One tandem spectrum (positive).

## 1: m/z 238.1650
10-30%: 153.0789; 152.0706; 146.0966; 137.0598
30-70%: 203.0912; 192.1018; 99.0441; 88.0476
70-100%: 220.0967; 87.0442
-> Tentative composition C10H24NO5+. Another ion of the same compound would help confirm this. RT = 134 s

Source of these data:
Source given for the study: environmental samples
MS platform: Q Exactive
Study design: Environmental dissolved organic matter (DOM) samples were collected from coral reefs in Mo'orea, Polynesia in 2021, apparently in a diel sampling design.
Setting: coral reef
Material: reef water dissolved organic matter
Dataset: Moorea2021 Diel PearlJam Recharge
Repository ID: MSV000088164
